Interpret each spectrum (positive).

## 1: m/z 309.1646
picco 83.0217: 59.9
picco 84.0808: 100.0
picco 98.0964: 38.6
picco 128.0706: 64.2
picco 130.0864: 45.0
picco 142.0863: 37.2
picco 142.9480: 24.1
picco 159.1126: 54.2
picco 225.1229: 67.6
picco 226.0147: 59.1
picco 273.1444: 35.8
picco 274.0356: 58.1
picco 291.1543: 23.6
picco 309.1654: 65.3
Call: Tentatively fructosyl-lysine, NC(CCCCNCC(=O)C(O)C(O)C(O)CO)C(=O)O (C12H24N2O7, [M+H]+). Retention time: 0.3 min.
Ranked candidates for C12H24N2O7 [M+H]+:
- fructosyl-lysine, NC(CCCCNCC(=O)C(O)C(O)C(O)CO)C(=O)O: 66%
- NC(CCCCNCC1(O)OCC(O)C(O)C1O)C(=O)O: 4%
- e-Fructoselysine, NC(CCCCNCC1(O)OC(CO)C(O)C1O)C(=O)O: 4%
- NCCCCC(NCC1(O)OC(CO)C(O)C1O)C(=O)O: 3%
- other: 23%
Peak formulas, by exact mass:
- 309.1654 = C12H25N2O7+ precursor
- 291.1543 = C12H23N2O6+ (loss of H2O)
- 273.1444 = C12H21N2O5+ (loss of 2 H2O)
- 225.1229 = C11H17N2O3+ (loss of CH8O4)
- 159.1126 = C7H15N2O2+ (loss of C5H10O5)
- 142.0863 = C7H12NO2+ (loss of C5H13NO5)
- 130.0864 = C6H12NO2+ (loss of C6H13NO5)
- 128.0706 = C6H10NO2+ (loss of C6H15NO5)
- 98.0964 = C6H12N+
- 84.0808 = C5H10N+

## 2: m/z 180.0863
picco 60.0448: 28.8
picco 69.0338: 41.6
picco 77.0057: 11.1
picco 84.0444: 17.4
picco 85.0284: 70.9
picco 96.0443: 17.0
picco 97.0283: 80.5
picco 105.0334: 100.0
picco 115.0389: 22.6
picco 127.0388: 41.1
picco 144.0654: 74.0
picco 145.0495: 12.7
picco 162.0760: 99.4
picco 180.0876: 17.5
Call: The ion is C6H14NO5+. Retention time: 0.3 min.
Peak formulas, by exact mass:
- 180.0876 = C6H14NO5+ precursor
- 162.0760 = C6H12NO4+ (loss of H2O)
- 145.0495 = C6H9O4+ (loss of H2O + NH3)
- 144.0654 = C6H10NO3+ (loss of 2 H2O)
- 127.0388 = C6H7O3+ (loss of 2 H2O + NH3)
- 115.0389 = C5H7O3+ (loss of CH7NO2)
- 97.0283 = C5H5O2+ (loss of CH9NO3)
- 96.0443 = C5H6NO+ (loss of CH8O4)
- 85.0284 = C4H5O2+ (loss of C2H9NO3)
- 84.0444 = C4H6NO+ (loss of C2H8O4)
- 69.0338 = C4H5O+ (loss of C2H9NO4)
- 60.0448 = C2H6NO+ (loss of C4H8O4)

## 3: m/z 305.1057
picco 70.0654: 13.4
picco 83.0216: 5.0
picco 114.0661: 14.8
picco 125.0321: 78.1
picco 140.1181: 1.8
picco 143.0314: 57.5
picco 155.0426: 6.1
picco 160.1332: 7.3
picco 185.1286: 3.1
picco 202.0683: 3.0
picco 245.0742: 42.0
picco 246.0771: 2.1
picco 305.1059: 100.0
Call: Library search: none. No confident formula. Low-mass fragments fit 114.0661 C4H8N3O+, 70.0654 C4H8N+. Possible markers: 70.0654 (proline immonium). Retention time: 0.3 min.

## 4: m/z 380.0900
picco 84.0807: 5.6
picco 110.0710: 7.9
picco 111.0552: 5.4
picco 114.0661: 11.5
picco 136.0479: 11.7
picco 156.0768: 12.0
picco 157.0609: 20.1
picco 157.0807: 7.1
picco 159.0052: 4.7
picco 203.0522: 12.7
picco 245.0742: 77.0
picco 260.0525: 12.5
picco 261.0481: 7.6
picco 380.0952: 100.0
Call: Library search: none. No confident formula. Low-mass fragments fit 157.0609 C6H9N2O3+, 156.0768 C6H10N3O2+, 114.0661 C4H8N3O+, 111.0552 C5H7N2O+, 110.0710 C5H8N3+, 84.0807 C5H10N+. Retention time: 0.3 min.

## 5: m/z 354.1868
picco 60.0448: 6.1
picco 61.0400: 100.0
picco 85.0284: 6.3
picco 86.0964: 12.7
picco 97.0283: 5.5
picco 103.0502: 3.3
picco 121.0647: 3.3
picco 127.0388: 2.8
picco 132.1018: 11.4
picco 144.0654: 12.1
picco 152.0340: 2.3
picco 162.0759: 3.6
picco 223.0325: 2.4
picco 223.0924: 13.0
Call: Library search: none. Candidate ion formulas, none certain: C13H28N3O8+, score 0.51. The first would be C13H27N3O8 as [M+H]+. Assuming C13H28N3O8+: assigned ions: 223.0924 C7H15N2O6+, 144.0654 C6H10NO3+, 132.1018 C6H14NO2+, 97.0283 C5H5O2+, 86.0964 C5H12N+, 85.0284 C4H5O2+, 60.0448 C2H6NO+. Retention time: 0.4 min.

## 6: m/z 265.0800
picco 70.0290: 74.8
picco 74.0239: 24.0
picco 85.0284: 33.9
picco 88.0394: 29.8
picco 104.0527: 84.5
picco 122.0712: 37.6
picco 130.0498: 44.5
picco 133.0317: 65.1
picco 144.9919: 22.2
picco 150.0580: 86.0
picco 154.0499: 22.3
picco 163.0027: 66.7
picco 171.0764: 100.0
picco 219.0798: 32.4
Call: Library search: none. No confident formula. Low-mass fragments fit 171.0764 C7H11N2O3+, 154.0499 C7H8NO3+, 130.0498 C5H8NO3+, 122.0712 C6H8N3+, 88.0394 C3H6NO2+, 85.0284 C4H5O2+, 74.0239 C2H4NO2+, 70.0290 C3H4NO+. Retention time: 0.4 min.

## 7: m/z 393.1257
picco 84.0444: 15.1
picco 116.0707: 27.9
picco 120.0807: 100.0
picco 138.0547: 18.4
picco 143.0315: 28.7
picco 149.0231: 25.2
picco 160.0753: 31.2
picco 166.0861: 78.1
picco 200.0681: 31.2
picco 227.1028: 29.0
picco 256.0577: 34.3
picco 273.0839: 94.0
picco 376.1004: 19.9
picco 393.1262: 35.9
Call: Likely formula C16H22N2O8 ([M+Na]+, ion C16H22N2NaO8+). Another ion of the same compound would help confirm this. Retention time: 0.5 min.
Peak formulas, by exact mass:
- 393.1262 = C16H22N2NaO8+ precursor
- 376.1004 = C16H19NNaO8+ (loss of NH3)
- 273.0839 = C12H14N2NaO4+ (loss of C4H8O4)
- 256.0577 = C12H11NNaO4+ (loss of C4H11NO4)
- 227.1028 = C10H15N2O4+ (loss of C6H7NaO4)
- 200.0681 = C10H11NNaO2+ (loss of C6H11NO6)
- 166.0861 = C9H12NO2+
- 160.0753 = C10H10NO+
- 149.0231 = C8H5O3+
- 143.0315 = C4H8NaO4+
- 138.0547 = C7H8NO2+
- 120.0807 = C8H10N+
- 116.0707 = C5H10NO2+
- 84.0444 = C4H6NO+

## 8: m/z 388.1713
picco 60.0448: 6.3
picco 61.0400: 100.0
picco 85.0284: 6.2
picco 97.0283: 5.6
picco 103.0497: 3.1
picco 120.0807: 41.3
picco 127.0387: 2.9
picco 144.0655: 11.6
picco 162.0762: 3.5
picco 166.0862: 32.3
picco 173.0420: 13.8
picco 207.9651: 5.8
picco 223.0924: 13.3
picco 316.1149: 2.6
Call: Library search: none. Candidate ion formulas, none certain: C16H26N3O8+, score 0.27. Low-mass fragments fit 144.0655 C6H10NO3+, 120.0807 C8H10N+, 97.0283 C5H5O2+, 85.0284 C4H5O2+, 60.0448 C2H6NO+. Possible markers: 120.0807 (phenylalanine immonium). Retention time: 0.5 min.

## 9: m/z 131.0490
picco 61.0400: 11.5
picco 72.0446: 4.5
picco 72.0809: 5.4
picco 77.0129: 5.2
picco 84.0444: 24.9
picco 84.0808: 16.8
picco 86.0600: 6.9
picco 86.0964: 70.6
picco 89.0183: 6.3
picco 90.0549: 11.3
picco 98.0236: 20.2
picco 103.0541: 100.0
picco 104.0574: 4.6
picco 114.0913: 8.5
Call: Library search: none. No confident formula. Precursor loses CO to 103.0541. Low-mass fragments fit 103.0541 C8H7+, 84.0808 C5H10N+. Possible markers: 84.0808 (lysine or pipecolate immonium). Retention time: 0.5 min.

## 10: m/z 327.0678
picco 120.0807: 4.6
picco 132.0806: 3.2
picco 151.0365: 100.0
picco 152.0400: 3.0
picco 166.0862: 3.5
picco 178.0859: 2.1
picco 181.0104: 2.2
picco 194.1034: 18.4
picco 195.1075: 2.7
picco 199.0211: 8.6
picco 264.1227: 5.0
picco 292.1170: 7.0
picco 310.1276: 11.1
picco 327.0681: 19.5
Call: Likely formula C12H16O9 ([M+Na]+, ion C12H16NaO9+). Retention time: 0.5 min.
Peak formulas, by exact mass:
- 327.0681 = C12H16NaO9+ precursor
- 199.0211 = C6H8NaO6+ (loss of C6H8O3)
- 151.0365 = C6H8NaO3+ (loss of C6H8O6)

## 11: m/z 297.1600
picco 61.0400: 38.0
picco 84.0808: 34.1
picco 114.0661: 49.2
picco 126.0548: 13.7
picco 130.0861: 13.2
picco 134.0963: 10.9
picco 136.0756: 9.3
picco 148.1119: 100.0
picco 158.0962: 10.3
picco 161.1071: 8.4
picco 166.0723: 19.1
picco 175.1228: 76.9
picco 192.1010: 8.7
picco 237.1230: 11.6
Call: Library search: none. No confident formula. Low-mass fragments fit 161.1071 C10H13N2+, 158.0962 C11H12N+, 148.1119 C10H14N+, 136.0756 C8H10NO+, 134.0963 C9H12N+, 130.0861 C6H12NO2+, 126.0548 C6H8NO2+, 84.0808 C5H10N+. Possible markers: 84.0808 (lysine or pipecolate immonium). Retention time: 0.6 min.

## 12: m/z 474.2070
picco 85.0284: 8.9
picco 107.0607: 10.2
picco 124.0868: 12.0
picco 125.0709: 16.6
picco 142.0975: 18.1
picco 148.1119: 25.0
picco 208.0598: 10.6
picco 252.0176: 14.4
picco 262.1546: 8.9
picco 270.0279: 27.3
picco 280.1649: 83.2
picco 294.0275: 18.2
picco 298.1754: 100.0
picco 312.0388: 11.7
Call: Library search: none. No confident formula. Precursor loses C6H8O6 to 298.1754. Low-mass fragments fit 148.1119 C10H14N+, 142.0975 C6H12N3O+, 125.0709 C6H9N2O+, 124.0868 C6H10N3+, 107.0607 C6H7N2+, 85.0284 C4H5O2+. Retention time: 0.6 min.

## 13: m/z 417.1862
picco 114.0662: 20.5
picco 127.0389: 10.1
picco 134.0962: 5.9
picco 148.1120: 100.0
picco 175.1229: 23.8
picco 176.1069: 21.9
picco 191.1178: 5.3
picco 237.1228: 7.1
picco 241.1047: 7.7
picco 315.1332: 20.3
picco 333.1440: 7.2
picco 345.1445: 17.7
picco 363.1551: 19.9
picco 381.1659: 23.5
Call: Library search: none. No confident formula. Precursor loses 2 H2O to 381.1659, 3 H2O to 363.1551. Low-mass fragments fit 148.1120 C10H14N+, 134.0962 C9H12N+, 127.0389 C6H7O3+, 114.0662 C4H8N3O+. Retention time: 0.6 min.

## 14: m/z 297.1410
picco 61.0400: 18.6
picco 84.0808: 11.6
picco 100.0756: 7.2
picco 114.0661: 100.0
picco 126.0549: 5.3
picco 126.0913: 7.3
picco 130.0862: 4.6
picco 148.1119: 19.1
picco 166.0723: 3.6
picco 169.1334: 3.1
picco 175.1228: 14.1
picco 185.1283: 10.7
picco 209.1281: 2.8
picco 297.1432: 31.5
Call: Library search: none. No confident formula. Low-mass fragments fit 126.0913 C7H12NO+, 126.0549 C6H8NO2+, 114.0661 C4H8N3O+, 100.0756 C5H10NO+, 84.0808 C5H10N+. Retention time: 0.6 min.

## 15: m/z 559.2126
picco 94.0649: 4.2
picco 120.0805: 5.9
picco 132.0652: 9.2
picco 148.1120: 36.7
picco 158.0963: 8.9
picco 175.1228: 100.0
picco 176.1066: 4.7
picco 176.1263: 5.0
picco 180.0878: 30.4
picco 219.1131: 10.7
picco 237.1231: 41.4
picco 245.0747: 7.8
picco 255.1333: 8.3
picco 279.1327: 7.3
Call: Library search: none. No confident formula. Low-mass fragments fit 158.0963 C11H12N+, 148.1120 C10H14N+, 132.0652 C5H10NO3+, 120.0805 C8H10N+. Retention time: 0.7 min.

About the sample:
Source: Homo sapiens
Instrument: Q Exactive
Preparation in this study: Urine analyzed by C18 reversed-phase UHPLC on a Q Exactive mass spectrometer in positive ionization mode.
Sample metadata: material: urine; clinical group: type 1 diabetes; method: C18 RP-UHPLC positive mode, Q Exactive
Dataset: SEED Grants - - Urine
Tags: GNPS, Urine, SEED Grants, Metabolomics
